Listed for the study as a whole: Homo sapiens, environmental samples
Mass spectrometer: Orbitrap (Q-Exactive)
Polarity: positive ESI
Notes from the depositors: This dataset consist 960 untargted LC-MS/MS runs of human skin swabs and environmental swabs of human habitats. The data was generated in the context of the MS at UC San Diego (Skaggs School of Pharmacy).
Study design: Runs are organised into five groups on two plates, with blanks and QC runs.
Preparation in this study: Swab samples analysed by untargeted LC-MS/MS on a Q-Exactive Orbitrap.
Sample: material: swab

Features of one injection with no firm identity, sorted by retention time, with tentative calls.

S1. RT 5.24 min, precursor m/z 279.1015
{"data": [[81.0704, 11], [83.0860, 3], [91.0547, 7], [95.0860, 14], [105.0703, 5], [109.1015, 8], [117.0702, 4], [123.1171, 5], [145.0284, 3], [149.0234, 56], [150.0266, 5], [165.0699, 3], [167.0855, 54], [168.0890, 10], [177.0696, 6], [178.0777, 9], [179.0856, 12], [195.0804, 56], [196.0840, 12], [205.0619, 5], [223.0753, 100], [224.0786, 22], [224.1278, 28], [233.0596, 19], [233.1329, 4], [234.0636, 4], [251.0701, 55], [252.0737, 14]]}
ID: C18H15O3+; most likely C18H14O3 as [M+H]+. No structure assigned.
Annotated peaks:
  81.0704 = C6H9+
  91.0547 = C7H7+
  105.0703 = C8H9+
  117.0702 = C9H9+
  149.0234 = C8H5O3+
  167.0855 = C13H11+
  177.0696 = C14H9+
  179.0856 = C14H11+
  195.0804 = C14H11O+ (C4H4O2 lost)
  223.0753 = C15H11O2+ (C3H4O lost)
  233.0596 = C16H9O2+ (C2H6O lost)
  251.0701 = C16H11O3+ (C2H4 lost)
Possible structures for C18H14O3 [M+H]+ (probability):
  0.35 2-ethoxy-3-phenylnaphthalene-1,4-dione, CCOC1=C(c2ccccc2)C(=O)c2ccccc2C1=O
  0.05 2-ethoxy-6-phenylnaphthalene-1,4-dione, CCOC1=CC(=O)c2cc(-c3ccccc3)ccc2C1=O
  0.60 not listed

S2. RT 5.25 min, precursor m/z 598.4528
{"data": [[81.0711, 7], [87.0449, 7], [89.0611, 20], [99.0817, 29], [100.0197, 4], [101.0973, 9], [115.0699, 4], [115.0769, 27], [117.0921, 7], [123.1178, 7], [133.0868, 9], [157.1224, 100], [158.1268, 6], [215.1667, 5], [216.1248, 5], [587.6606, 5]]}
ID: Ion formula probably C30H64NO10+. Another ion of the same compound would help confirm this.
Annotated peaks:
  87.0449 = C4H7O2+
  117.0921 = C6H13O2+
  123.1178 = C9H15+
  133.0868 = C6H13O3+
  157.1224 = C9H17O2+

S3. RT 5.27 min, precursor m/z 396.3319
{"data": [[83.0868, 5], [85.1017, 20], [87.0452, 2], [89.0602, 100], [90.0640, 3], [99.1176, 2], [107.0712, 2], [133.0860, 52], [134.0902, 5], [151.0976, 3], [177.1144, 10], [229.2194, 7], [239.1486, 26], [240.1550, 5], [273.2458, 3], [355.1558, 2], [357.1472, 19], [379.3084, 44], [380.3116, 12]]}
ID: [M+NH4]+ of C20H42O6; a weak lead is 2-[2-[2-[2-(2-decoxyethoxy)ethoxy]ethoxy]ethoxy]ethanol, CCCCCCCCCCOCCOCCOCCOCCOCCO or something close to it. Class: Organooxygen compounds. A better scan would help confirm this.
Annotated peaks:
  85.1017 = C6H13+
  89.0602 = C4H9O2+
  133.0860 = C6H13O3+
  239.1486 = C10H23O6+
Possible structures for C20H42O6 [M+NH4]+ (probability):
  0.52 2-[2-[2-[2-(2-decoxyethoxy)ethoxy]ethoxy]ethoxy]ethanol, CCCCCCCCCCOCCOCCOCCOCCOCCO
  0.06 CCCCC(C)CCCCOCCOCCOCCOCCOCCO
  0.04 CCCCCC(CCC)COCCOCCOCCOCCOCCO
  0.38 not listed

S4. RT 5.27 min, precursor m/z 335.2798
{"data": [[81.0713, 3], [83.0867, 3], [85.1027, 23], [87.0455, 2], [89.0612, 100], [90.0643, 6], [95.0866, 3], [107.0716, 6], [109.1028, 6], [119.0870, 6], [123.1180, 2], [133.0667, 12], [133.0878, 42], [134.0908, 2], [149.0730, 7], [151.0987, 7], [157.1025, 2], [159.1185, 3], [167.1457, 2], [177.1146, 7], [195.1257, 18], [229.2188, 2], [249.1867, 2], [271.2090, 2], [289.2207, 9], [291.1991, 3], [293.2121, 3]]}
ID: Ion formula C18H39O5+; adduct and structure open. A better scan would help confirm this.

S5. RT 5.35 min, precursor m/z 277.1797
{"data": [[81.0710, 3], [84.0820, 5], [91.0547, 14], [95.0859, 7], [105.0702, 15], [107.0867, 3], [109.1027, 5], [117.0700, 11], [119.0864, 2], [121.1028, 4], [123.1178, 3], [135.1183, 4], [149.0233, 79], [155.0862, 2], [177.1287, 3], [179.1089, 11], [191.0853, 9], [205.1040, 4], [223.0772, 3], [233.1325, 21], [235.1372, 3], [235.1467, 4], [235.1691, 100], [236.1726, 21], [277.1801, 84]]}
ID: Ion formula C17H25O3+; adduct and structure open. A better scan would help confirm this.
Annotated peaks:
  91.0547 = C7H7+
  95.0859 = C7H11+
  105.0702 = C8H9+
  117.0700 = C9H9+
  149.0233 = C8H5O3+
  235.1691 = C15H23O2+ (C2H2O lost)
  277.1801 = C17H25O3+ (precursor)
Possible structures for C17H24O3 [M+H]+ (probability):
  0.32 cyclandelate, CC1CC(OC(=O)C(O)c2ccccc2)CC(C)(C)C1
  0.03 CC(=O)Oc1c(C)cc2c(c1O)C(C)CCC2C(C)C
  0.65 not listed

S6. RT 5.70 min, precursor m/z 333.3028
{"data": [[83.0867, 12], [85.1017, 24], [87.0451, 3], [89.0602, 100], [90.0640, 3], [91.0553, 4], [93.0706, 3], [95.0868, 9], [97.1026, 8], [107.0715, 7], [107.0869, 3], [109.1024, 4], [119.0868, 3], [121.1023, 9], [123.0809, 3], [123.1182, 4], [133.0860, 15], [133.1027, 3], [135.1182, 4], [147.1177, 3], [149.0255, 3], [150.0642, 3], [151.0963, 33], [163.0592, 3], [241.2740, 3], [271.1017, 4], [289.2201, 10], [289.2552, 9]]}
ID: Low-mass fragments fit 133.0860 C6H13O3+, 89.0602 C4H9O2+, 85.1017 C6H13+. Often a marker: 89.0602 (polyethylene glycol unit); isomers are possible.

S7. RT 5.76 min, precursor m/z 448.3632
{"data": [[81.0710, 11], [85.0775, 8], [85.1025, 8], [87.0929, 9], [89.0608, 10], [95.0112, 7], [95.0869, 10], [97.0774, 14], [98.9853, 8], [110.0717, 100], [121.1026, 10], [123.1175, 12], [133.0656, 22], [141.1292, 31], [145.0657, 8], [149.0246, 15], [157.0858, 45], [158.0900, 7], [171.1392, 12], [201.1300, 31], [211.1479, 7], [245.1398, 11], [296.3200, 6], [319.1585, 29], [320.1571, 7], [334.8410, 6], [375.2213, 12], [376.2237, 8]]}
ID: Ion formula probably C24H50NO6+. Another ion of the same compound would help confirm this.

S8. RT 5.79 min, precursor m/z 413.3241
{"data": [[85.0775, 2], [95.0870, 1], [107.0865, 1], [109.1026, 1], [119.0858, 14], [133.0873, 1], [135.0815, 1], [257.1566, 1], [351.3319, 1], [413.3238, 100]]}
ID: [M+Na]+ of C22H46O5; a weak lead is 2-[2-[2-(2-tetradecoxyethoxy)ethoxy]ethoxy]ethanol, CCCCCCCCCCCCCCOCCOCCOCCOCCO or something close to it. Another ion of the same compound would help confirm this.
Annotated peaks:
  119.0858 = C9H11+
  135.0815 = C9H11O+
  413.3238 = C22H46NaO5+ (precursor)

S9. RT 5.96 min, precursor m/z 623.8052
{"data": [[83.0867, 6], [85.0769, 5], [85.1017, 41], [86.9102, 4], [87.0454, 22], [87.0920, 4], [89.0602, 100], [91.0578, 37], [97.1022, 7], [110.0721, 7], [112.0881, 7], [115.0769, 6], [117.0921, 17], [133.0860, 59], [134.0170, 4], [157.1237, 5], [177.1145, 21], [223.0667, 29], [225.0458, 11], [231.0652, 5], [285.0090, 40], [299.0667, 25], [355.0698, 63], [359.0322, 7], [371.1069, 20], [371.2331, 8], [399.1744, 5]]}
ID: Low-mass fragments fit 133.0860 C6H13O3+, 89.0602 C4H9O2+, 85.1017 C6H13+. Often a marker: 133.0860 (polyethylene glycol unit), 89.0602 (polyethylene glycol unit); isomers are possible.

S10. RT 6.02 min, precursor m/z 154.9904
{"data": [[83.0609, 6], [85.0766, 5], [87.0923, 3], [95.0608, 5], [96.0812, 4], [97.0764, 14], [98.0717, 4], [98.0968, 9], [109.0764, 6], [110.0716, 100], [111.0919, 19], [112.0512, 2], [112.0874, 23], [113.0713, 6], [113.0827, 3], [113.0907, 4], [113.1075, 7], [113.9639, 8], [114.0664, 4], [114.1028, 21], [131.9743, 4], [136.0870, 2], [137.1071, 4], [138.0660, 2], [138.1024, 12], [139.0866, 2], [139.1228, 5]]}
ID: Unassigned.

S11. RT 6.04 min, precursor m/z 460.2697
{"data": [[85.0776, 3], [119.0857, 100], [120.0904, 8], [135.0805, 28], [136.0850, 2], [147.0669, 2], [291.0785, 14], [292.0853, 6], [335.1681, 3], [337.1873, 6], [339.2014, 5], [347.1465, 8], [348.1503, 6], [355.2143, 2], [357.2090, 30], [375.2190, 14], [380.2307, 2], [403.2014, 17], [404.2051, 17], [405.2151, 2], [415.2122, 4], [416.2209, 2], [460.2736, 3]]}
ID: Low-mass fragments fit 135.0805 C9H11O+, 119.0857 C9H11+.

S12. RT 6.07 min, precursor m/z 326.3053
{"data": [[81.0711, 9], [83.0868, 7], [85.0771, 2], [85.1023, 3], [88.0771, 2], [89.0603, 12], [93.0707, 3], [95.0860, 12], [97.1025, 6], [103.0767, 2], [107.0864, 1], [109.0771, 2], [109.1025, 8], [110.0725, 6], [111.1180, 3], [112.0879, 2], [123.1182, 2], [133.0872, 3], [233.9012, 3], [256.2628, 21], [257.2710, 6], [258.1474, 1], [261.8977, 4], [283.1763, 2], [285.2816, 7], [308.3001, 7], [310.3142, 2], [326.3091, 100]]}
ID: Low-mass fragments fit 95.0860 C7H11+, 93.0707 C7H9+, 89.0603 C4H9O2+. Often a marker: 89.0603 (polyethylene glycol unit); isomers are possible.

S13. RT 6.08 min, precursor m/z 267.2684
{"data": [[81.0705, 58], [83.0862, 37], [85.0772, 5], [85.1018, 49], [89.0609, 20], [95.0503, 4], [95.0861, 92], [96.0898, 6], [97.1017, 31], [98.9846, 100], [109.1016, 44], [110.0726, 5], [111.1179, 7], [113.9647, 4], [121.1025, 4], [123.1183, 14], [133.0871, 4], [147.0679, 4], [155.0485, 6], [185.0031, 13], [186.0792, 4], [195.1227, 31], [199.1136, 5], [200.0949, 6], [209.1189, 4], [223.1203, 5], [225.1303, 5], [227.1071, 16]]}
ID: Ion formula C18H35O+; adduct and structure open.
Annotated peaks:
  81.0705 = C6H9+
  83.0862 = C6H11+
  85.1018 = C6H13+
  95.0861 = C7H11+
  97.1017 = C7H13+
  109.1016 = C8H13+
  111.1179 = C8H15+

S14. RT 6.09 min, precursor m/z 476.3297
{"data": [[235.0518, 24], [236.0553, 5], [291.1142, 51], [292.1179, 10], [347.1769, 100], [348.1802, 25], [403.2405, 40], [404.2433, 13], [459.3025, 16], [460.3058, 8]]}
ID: [M+NH4]+ of C28H43O3P; best candidate, uncertain: bis(2,4-ditert-butylphenyl) hydrogen phosphite, CC(C)(C)c1ccc(OP(O)Oc2ccc(C(C)(C)C)cc2C(C)(C)C)c(C(C)(C)C)c1. Class: Benzene and substituted derivatives.
Annotated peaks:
  235.0518 = C12H12O3P+
  291.1142 = C16H20O3P+
  347.1769 = C20H28O3P+
  403.2405 = C24H36O3P+ (C4H11N lost)
  459.3025 = C28H44O3P+ (NH3 lost)
Possible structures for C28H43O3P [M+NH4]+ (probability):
  0.59 bis(2,4-ditert-butylphenyl) hydrogen phosphite, CC(C)(C)c1ccc(OP(O)Oc2ccc(C(C)(C)C)cc2C(C)(C)C)c(C(C)(C)C)c1
  0.41 not listed

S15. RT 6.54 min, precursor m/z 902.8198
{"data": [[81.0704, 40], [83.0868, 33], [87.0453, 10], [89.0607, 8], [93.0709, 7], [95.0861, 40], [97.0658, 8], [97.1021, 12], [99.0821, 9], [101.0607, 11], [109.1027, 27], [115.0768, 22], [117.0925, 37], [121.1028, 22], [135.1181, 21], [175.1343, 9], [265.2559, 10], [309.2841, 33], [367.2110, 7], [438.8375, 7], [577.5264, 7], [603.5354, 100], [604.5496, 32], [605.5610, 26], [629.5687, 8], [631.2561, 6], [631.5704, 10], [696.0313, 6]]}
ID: Ion formula C57H108NO6+; adduct and structure open. Class: Glycerolipids. A better scan would help confirm this.
Annotated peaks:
  81.0704 = C6H9+
  93.0709 = C7H9+
  95.0861 = C7H11+
  97.0658 = C6H9O+
  97.1021 = C7H13+
  101.0607 = C5H9O2+
  367.2110 = C20H31O6+
  603.5354 = C39H71O4+
  604.5496 = C35H74NO6+

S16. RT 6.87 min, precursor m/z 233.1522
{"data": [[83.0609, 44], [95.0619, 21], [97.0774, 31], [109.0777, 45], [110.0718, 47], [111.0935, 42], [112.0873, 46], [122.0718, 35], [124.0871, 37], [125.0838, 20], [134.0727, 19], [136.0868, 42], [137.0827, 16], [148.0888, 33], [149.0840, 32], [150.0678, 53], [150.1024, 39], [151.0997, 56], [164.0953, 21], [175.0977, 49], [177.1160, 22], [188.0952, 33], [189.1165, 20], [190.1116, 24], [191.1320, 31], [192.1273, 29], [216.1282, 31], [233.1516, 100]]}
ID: Mass differences fit C2H7N to 188.0952. Low-mass fragments fit 150.1024 C8H12N3+, 137.0827 C6H9N4+, 136.0868 C7H10N3+, 124.0871 C6H10N3+, 112.0873 C5H10N3+, 110.0718 C5H8N3+, 83.0609 C4H7N2+. Often a marker: 110.0718 (histidine immonium); isomers are possible.

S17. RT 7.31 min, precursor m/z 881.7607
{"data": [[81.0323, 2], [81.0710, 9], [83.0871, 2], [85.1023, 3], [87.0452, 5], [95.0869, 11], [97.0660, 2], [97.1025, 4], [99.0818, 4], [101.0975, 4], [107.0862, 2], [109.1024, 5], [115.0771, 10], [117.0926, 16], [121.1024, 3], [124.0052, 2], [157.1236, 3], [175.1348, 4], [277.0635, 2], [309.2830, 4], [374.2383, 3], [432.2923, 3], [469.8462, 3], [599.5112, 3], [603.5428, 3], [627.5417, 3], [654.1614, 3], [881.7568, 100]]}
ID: Ion formula probably C55H102NaO6+. A better scan would help confirm this.

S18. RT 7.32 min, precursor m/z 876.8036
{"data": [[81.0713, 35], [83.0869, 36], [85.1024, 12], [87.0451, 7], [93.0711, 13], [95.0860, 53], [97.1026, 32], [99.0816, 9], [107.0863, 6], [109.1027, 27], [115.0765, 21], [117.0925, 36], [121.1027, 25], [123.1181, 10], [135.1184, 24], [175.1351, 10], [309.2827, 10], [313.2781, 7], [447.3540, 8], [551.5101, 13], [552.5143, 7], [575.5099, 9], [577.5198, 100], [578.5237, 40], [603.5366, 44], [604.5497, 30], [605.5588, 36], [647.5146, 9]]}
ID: Ion formula C55H106NO6+; adduct and structure open.

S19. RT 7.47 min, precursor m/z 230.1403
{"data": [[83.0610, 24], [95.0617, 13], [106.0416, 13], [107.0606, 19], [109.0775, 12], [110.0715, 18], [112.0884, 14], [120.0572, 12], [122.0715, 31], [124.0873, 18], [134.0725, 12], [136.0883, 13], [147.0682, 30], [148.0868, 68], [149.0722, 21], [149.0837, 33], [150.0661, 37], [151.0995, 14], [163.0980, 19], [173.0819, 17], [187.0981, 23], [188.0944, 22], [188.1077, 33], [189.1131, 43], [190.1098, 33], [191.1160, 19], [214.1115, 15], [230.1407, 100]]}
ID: Ion formula probably C12H16N5+. Another ion of the same compound would help confirm this.

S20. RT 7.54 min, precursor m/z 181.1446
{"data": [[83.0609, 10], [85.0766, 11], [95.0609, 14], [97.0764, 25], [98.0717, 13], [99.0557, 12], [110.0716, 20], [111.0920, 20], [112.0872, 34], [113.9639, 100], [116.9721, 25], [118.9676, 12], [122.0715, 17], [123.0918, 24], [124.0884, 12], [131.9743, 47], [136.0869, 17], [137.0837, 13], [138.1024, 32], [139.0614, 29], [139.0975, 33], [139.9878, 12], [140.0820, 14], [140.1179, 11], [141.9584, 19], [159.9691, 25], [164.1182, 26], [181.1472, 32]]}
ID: Ion formula probably C9H17N4+. This spectrum alone may not be enough to confirm it.

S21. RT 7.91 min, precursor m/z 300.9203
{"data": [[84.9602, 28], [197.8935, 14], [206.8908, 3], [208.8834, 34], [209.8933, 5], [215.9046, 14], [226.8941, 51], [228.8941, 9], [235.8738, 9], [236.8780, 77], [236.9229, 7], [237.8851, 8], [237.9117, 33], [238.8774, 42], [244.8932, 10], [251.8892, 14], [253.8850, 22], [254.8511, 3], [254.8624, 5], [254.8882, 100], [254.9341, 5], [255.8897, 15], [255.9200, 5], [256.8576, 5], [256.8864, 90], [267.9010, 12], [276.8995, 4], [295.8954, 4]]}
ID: Likely inorganic or metal-containing ion.
